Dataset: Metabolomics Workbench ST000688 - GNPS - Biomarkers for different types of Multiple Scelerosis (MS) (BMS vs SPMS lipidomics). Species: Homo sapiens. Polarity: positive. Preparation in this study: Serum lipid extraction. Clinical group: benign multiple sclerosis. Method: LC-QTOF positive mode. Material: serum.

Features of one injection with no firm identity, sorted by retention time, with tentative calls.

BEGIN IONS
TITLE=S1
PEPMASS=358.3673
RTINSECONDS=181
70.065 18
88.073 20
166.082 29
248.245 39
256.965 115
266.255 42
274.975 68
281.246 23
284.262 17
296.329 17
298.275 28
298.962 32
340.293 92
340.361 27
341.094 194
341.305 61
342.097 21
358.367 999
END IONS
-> Low-mass fragments fit 70.065 C4H8N+.

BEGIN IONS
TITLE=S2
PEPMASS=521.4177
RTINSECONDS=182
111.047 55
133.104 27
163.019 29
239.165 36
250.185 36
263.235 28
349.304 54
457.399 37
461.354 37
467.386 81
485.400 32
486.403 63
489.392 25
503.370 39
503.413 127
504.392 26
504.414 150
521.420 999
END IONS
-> Tentative composition C30H58NaO5+.
Annotated peaks: 239.165 C14H23O3+; 457.399 C29H54NaO2+ loss of CH2O2 + H2O; 489.392 C29H54NaO4+ loss of CH4O; 521.420 C30H58NaO5+ precursor

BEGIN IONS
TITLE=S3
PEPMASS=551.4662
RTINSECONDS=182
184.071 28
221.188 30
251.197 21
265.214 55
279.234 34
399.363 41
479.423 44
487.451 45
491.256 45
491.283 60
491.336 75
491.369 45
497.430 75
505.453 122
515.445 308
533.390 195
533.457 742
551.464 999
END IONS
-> Tentative composition C34H63O5+. Another ion of the same compound would help confirm this.
Annotated peaks: 221.188 C15H25O+; 479.423 C34H55O+ loss of H8O4; 487.451 C33H59O2+ loss of CH2O2 + H2O; 515.445 C34H59O3+ loss of 2 H2O; 533.457 C34H61O4+ loss of H2O; 551.464 C34H63O5+ precursor

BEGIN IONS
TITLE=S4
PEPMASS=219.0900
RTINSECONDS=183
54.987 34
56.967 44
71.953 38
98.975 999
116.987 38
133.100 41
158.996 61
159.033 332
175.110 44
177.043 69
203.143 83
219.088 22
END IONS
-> Reads as metal adduct ion.

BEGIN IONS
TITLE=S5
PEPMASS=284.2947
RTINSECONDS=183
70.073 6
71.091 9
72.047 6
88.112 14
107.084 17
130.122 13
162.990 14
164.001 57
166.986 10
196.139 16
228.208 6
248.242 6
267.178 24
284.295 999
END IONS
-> Tentative composition C18H38NO+.

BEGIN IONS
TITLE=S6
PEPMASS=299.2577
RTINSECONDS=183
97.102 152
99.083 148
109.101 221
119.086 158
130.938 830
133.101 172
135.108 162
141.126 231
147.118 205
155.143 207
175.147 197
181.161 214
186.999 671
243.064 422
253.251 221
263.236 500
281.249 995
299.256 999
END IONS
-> C18H35O3+; most likely C18H34O3 as [M+H]+. No structure assigned.

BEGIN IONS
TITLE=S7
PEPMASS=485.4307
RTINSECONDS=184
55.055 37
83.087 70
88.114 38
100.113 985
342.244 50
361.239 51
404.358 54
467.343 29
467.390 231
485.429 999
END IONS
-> Low-mass fragments fit 100.113 C6H14N+. Tentative formulas, best first: C28H57N2O4+ (37% of fragment height).

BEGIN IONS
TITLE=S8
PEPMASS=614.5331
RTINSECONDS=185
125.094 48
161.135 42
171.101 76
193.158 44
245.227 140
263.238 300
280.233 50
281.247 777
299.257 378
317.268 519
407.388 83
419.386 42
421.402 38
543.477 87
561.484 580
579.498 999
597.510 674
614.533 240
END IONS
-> C36H72NO6+; most likely C36H68O6 as [M+NH4]+. No structure assigned.
Annotated peaks: 171.101 C9H15O3+; 193.158 C13H21O+; 245.227 C18H29+; 263.238 C18H31O+; 281.247 C18H33O2+; 299.257 C18H35O3+; 317.268 C18H37O4+; 407.388 C27H51O2+; 543.477 C36H63O3+ loss of H9NO3; 561.484 C36H65O4+ loss of 2 H2O + NH3; 579.498 C36H67O5+ loss of H2O + NH3; 597.510 C36H69O6+ loss of NH3; 614.533 C36H72NO6+ precursor
